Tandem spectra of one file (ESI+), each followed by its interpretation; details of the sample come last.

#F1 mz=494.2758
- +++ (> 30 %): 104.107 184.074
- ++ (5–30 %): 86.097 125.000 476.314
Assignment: Low-mass fragments fit 104.107 C5H14NO+, 86.097 C5H12N+. Possible markers: 104.107 (choline). No formula scored well. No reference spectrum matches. RT 9.9 min.

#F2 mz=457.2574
- +++ (> 30 %): 285.243 [C17H33O3+ (C3H9O6P lost)]
- ++ (5–30 %): 81.071 [C6H9+] 93.070 [C7H9+] 95.050 [C6H7O+] 95.086 [C7H11+] 98.985 [H4O4P+] 105.070 [C8H9+] 107.086 [C8H11+] 109.102 [C8H13+] 117.055 [C5H9O3+] 119.086 [C9H11+] 121.065 [C8H9O+] 121.102 [C9H13+] 133.101 [C10H13+] 135.081 [C9H11O+] 155.011 [C3H8O5P+] 161.096 [C11H13O+] 421.237 [C20H38O7P+ (2 H2O lost)]
Assignment: Likely the lipid LPG 14:0 (C20H41O9P, [M+H]+). RT 9.9 min.

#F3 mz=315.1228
- +++ (> 30 %): 149.060 [C9H9O2+ (C9H10O3 lost)]
- ++ (5–30 %): 105.034 [C7H5O+] 255.138
- + (≤ 5 %): 297.185
Assignment: [M+H]+ of C18H18O5; probably Diethylene glycol dibenzoate, O=C(OCCOCCOC(=O)c1ccccc1)c1ccccc1 or a near isomer. RT 9.9 min.
Chance of each structure for C18H18O5 [M+H]+: Diethylene glycol dibenzoate, O=C(OCCOCCOC(=O)c1ccccc1)c1ccccc1, p=0.30; not listed, p=0.70

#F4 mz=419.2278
- +++ (> 30 %): 115.076 [C6H11O2+] 129.018 [C5H5O4+]
- ++ (5–30 %): 81.070 [C6H9+] 93.070 [C7H9+] 95.086 [C7H11+] 107.086 [C8H11+] 109.101 [C8H13+] 119.086 [C9H11+] 121.102 [C9H13+] 133.102 [C10H13+] 135.081 [C9H11O+] 145.101 [C11H13+] 149.096 [C10H13O+] 157.013 [C6H5O5+] 157.101 [C12H13+] 171.116 183.117 [C14H15+] 185.081 [C9H13O4+]
Assignment: Likely formula C20H34O9 ([M+H]+, ion C20H35O9+). RT 10.0 min.

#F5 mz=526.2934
- +++ (> 30 %): 79.055 [C6H7+] 81.071 [C6H9+] 91.055 [C7H7+] 93.070 [C7H9+] 95.086 [C7H11+] 105.070 [C8H9+] 107.086 [C8H11+] 119.086 [C9H11+] 121.102 [C9H13+] 131.086 [C10H11+] 133.101 [C10H13+] 385.274
- ++ (5–30 %): 95.050 [C6H7O+] 102.055 [C4H8NO2+] 135.081 [C9H11O+] 145.101 [C11H13+] 147.117 [C11H15+] 159.117 [C12H15+]
Assignment: The ion is C27H45NO7P+. RT 10.0 min.

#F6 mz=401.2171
- +++ (> 30 %): 129.019 [C5H5O4+] 157.014 [C6H5O5+] 185.081 [C9H13O4+] 341.135
- ++ (5–30 %): 83.050 [C5H7O+] 95.086 [C7H11+] 107.086 [C8H11+] 119.086 [C9H11+] 121.102 [C9H13+] 133.101 [C10H13+] 145.102 [C11H13+] 157.101 [C12H13+] 159.117 [C12H15+] 161.097 [C11H13O+] 281.154 [C19H21O2+ (CH12O6 lost)] 309.149 323.165 369.171
Assignment: Tentative composition C20H33O8+. RT 10.0 min.

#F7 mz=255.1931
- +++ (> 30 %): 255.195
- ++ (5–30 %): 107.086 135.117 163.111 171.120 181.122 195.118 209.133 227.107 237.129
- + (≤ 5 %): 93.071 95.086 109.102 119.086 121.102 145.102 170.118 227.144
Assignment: No formula scored well. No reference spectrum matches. RT 10.0 min.

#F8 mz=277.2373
- +++ (> 30 %): 89.060 151.097 [C6H15O4+ (*OCCOCCOCCO)]
- ++ (5–30 %): 85.102 [C6H13+ (*CCCCCC)] 133.086
- + (≤ 5 %): 107.071 [C4H11O3+ (*OCCOCCO)]
Assignment: Likely 2-[2-(2-nonoxyethoxy)ethoxy]ethanol, CCCCCCCCCOCCOCCOCCO (C15H32O4, [M+H]+). Likely class: Organooxygen compounds. RT 10.0 min.
Chance of each structure for C15H32O4 [M+H]+: 2-[2-(2-nonoxyethoxy)ethoxy]ethanol, CCCCCCCCCOCCOCCOCCO, p=0.73; 2-[2-[2-(2-methyloctoxy)ethoxy]ethoxy]ethanol, CCCCCCC(C)COCCOCCOCCO, p=0.03; not listed, p=0.24

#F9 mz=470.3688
- +++ (> 30 %): 89.060 [C4H9O2+] 133.086 [C6H13O3+]
- ++ (5–30 %): 85.102 [C6H13+] 93.070 [C7H9+] 95.050 [C6H7O+] 95.086 [C7H11+] 105.070 [C8H9+] 107.086 [C8H11+] 109.102 [C8H13+] 119.086 [C9H11+] 126.022 133.101 [C10H13+] 145.101 [C11H13+] 177.112 [C8H17O4+] 215.201 [C13H27O2+] 259.228 327.200 453.343 [C23H49O8+ (NH3 lost)]
Assignment: [M+NH4]+ of C23H48O8; a weak lead is CCCCCCCCCOCCOCCOCCOCCOCCOCCOCCO or something close to it. RT 10.0 min.
Chance of each structure for C23H48O8 [M+NH4]+: CCCCCCCCCOCCOCCOCCOCCOCCOCCOCCO, p=0.27; not listed, p=0.73

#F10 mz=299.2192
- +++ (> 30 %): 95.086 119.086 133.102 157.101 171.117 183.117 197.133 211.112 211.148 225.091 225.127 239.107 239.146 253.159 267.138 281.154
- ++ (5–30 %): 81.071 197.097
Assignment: Low-mass fragments fit 95.086 C7H11+, 81.071 C6H9+. No formula scored well. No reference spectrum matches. RT 10.0 min.

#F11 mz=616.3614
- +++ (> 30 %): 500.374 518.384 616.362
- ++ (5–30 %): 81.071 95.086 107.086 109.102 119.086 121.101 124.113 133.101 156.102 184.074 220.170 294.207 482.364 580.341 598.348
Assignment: Tentative composition C31H55NO9P+. Another ion of the same compound would help confirm this. RT 10.0 min.

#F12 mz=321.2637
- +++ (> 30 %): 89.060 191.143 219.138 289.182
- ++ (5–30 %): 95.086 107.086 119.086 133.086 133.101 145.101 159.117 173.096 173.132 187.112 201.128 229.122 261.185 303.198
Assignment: The ion is C17H37O5+. This scan alone may not settle the call. RT 10.0 min.

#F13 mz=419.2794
- +++ (> 30 %): 181.122 [C11H17O2+] 209.117 419.283 [precursor]
- ++ (5–30 %): 81.070 [C6H9+] 93.071 [C7H9+] 95.086 [C7H11+] 105.070 [C8H9+] 107.086 [C8H11+] 109.065 [C7H9O+] 109.102 [C8H13+] 119.086 [C9H11+] 121.101 [C9H13+] 133.102 [C10H13+] 135.081 [C9H11O+] 145.101 [C11H13+] 157.101 [C12H13+] 159.081 [C11H11O+] 239.143
Assignment: The ion is C25H39O5+. RT 10.0 min.

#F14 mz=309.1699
- +++ (> 30 %): 81.070 [C6H9+] 93.070 [C7H9+] 95.086 [C7H11+] 107.086 [C8H11+] 109.102 [C8H13+] 119.086 [C9H11+ (C8H14O5 lost)] 121.101 [C9H13+ (C8H12O5 lost)] 171.117 [C13H15+ (C4H10O5 lost)] 189.128 [C13H17O+ (C4H8O4 lost)] 277.217
- ++ (5–30 %): 123.117 [C9H15+ (C8H10O5 lost)] 133.101 [C10H13+ (C7H12O5 lost)] 147.117 [C11H15+ (C6H10O5 lost)] 157.101 [C12H13+ (C5H12O5 lost)] 161.133 [C12H17+ (C5H8O5 lost)] 165.128 [C11H17O+ (C6H8O4 lost)] 175.112 [C12H15O+ (C5H10O4 lost)] 217.122
Assignment: The ion is C17H25O5+. This scan alone may not settle the call. RT 10.1 min.

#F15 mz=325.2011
- +++ (> 30 %): 209.117 [C12H17O3+ (C6H12O2 lost)] 237.112 [C13H17O4+ (C5H12O lost)]
- ++ (5–30 %): 111.044 [C6H7O2+] 153.055 [C8H9O3+ (C10H20O2 lost)] 191.107 [C12H15O2+ (C6H14O3 lost)] 269.138 [C14H21O5+ (C4H8 lost)] 293.176 [C17H25O4+ (CH4O lost)]
- + (≤ 5 %): 181.050 [C9H9O4+ (C9H20O lost)]
Assignment: Likely formula C18H28O5 ([M+H]+, ion C18H29O5+). RT 10.1 min.

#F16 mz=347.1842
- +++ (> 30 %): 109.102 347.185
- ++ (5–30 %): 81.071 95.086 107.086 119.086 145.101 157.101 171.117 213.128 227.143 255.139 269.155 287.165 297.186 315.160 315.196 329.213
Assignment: Losses from the precursor: CH4O to 315.160. Candidate ion formulas, none certain: C20H27O5+, score 0.86. If C20H27O5+: fragments: 315.160 C19H23O4+, 287.165 C18H23O3+, 269.155 C18H21O2+, 255.139 C17H19O2+, 227.143 C16H19O+, 213.128 C15H17O+, 171.117 C13H15+, 157.101 C12H13+, 145.101 C11H13+, 119.086 C9H11+, 109.102 C8H13+, 107.086 C8H11+, 95.086 C7H11+, 81.071 C6H9+. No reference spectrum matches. RT 10.1 min.

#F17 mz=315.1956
- +++ (> 30 %): 241.081 315.196 [precursor]
- ++ (5–30 %): 109.102 [C8H13+] 145.101 [C11H13+ (C9H14O3 lost)] 155.086 [C12H11+ (C8H16O3 lost)] 157.101 [C12H13+ (C8H14O3 lost)] 173.097 [C12H13O+ (C8H14O2 lost)] 183.117 [C14H15+ (C6H12O3 lost)] 195.117 [C15H15+ (C5H12O3 lost)] 209.133 [C16H17+ (C4H10O3 lost)] 223.112 241.122 241.159 [C17H21O+ (C3H6O2 lost)] 255.138 [C17H19O2+ (C3H8O lost)] 255.174 283.133 283.169 [C19H23O2+ (CH4O lost)] 297.185 [C20H25O2+ (H2O lost)]
Assignment: The ion is C20H27O3+. RT 10.1 min.

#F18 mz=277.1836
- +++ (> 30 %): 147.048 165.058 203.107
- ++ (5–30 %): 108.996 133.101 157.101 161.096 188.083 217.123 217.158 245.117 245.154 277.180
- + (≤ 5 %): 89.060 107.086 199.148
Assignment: No formula scored well. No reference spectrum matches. RT 10.1 min.

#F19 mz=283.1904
- +++ (> 30 %): 95.086 [C7H11+ (C9H16O4 lost)] 109.102 [C8H13+ (C8H14O4 lost)] 223.112
- ++ (5–30 %): 81.071 [C6H9+] 93.070 [C7H9+ (C9H18O4 lost)] 107.086 [C8H11+ (C8H16O4 lost)] 121.101 [C9H13+ (C7H14O4 lost)] 123.117 [C9H15+ (C7H12O4 lost)] 135.081 [C9H11O+ (C7H16O3 lost)] 135.117 [C10H15+ (C6H12O4 lost)] 163.148 [C12H19+ (C4H8O4 lost)] 165.164 [C12H21+ (C4H6O4 lost)] 194.072 205.159 [C14H21O+ (C2H6O3 lost)] 223.147 241.122 251.107 265.217
Assignment: Likely formula C16H26O4 ([M+H]+, ion C16H27O4+). RT 10.1 min.

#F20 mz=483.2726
- +++ (> 30 %): 311.258 [C19H35O3+ (C3H9O6P lost)]
- ++ (5–30 %): 81.071 [C6H9+] 83.086 [C6H11+] 93.070 [C7H9+] 95.086 [C7H11+] 98.985 [H4O4P+] 107.086 [C8H11+] 109.102 [C8H13+] 121.101 [C9H13+] 135.117 [C10H15+] 155.011 [C3H8O5P+] 447.253 [C22H40O7P+ (2 H2O lost)]
- + (≤ 5 %): 97.102 [C7H13+]
Assignment: Likely formula C22H43O9P ([M+H]+, ion C22H44O9P+). RT 10.1 min.

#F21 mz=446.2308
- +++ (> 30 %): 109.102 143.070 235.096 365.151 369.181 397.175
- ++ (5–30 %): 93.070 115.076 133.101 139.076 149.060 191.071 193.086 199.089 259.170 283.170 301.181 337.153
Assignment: Candidate ion formulas, none certain: C21H37NO7P+, score 0.56. The first would be C21H36NO7P as [M+H]+. If C21H37NO7P+: fragments: 365.151 C19H26O5P+, 301.181 C19H25O3+, 283.170 C19H23O2+, 259.170 C17H23O2+, 193.086 C11H13O3+, 191.071 C11H11O3+, 149.060 C9H9O2+, 143.070 C7H11O3+, 139.076 C8H11O2+, 133.101 C10H13+, 115.076 C6H11O2+, 109.102 C8H13+, 93.070 C7H9+. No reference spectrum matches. RT 10.2 min.

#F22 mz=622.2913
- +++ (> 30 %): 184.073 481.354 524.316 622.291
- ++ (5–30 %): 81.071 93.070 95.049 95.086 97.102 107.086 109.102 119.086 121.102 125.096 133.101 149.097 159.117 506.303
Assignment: Losses from the precursor: H3PO4 to 524.316. Low-mass fragments fit 159.117 C12H15+, 149.097 C10H13O+, 133.101 C10H13+, 125.096 C8H13O+, 121.102 C9H13+, 119.086 C9H11+, 109.102 C8H13+, 107.086 C8H11+, 97.102 C7H13+, 95.086 C7H11+, 95.049 C6H7O+, 93.070 C7H9+, 81.071 C6H9+. No formula scored well. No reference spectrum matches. RT 10.2 min.

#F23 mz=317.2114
- +++ (> 30 %): 317.211 [precursor]
- ++ (5–30 %): 119.086 [C9H11+ (C11H18O3 lost)] 149.096 [C10H13O+ (C10H16O2 lost)] 159.117 [C12H15+ (C8H14O3 lost)] 169.102 [C13H13+ (C7H16O3 lost)] 171.117 [C13H15+ (C7H14O3 lost)] 175.112 [C12H15O+ (C8H14O2 lost)] 183.117 [C14H15+ (C6H14O3 lost)] 197.133 [C15H17+ (C5H12O3 lost)] 211.149 [C16H19+ (C4H10O3 lost)] 225.128 239.143 243.138 [C16H19O2+ (C4H10O lost)] 257.154 271.205 285.148 299.200
- + (≤ 5 %): 201.127
Assignment: The ion is C20H29O3+. RT 10.2 min.

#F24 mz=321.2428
- +++ (> 30 %): 107.086 [C8H11+] 109.102 [C8H13+] 121.102 [C9H13+] 123.117 [C9H15+ (C11H18O3 lost)] 149.133 [C11H17+ (C9H16O3 lost)] 285.221 303.231
- ++ (5–30 %): 81.071 [C6H9+] 93.071 [C7H9+] 95.086 [C7H11+] 119.086 [C9H11+] 135.117 [C10H15+ (C10H18O3 lost)] 145.101 [C11H13+ (C9H20O3 lost)] 147.117 [C11H15+ (C9H18O3 lost)] 159.117 [C12H15+ (C8H18O3 lost)] 257.227 [C19H29+ (CH2O2 + H2O lost)] 275.238 [C19H31O+ (CH2O2 lost)] 289.180
Assignment: Likely formula C20H32O3 ([M+H]+, ion C20H33O3+). Likely class: Prenol lipids. RT 10.2 min.

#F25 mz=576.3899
- +++ (> 30 %): 104.108 [C5H14NO+] 576.388 [precursor]
- ++ (5–30 %): 81.070 [C6H9+] 91.055 [C7H7+] 93.070 [C7H9+] 95.050 [C6H7O+] 95.086 [C7H11+] 105.071 [C8H9+] 107.086 [C8H11+] 119.086 [C9H11+] 132.102 [C6H14NO2+] 133.102 [C10H13+] 147.117 [C11H15+] 532.386
- + (≤ 5 %): 79.055 [C6H7+] 123.117 [C9H15+] 145.102 [C11H13+] 159.117 [C12H15+]
Assignment: Tentative composition C31H55NNaO7+. This spectrum alone may not be enough to confirm it. RT 10.3 min.

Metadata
Source given for the study: environmental samples
Mass spectrometer: Q Exactive
Study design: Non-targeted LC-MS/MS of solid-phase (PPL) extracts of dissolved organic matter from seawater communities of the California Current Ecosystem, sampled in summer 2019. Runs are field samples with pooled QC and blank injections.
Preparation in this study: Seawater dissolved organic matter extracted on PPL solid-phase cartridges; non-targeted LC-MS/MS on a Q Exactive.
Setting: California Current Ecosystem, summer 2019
Extract: PPL solid-phase extraction
Material: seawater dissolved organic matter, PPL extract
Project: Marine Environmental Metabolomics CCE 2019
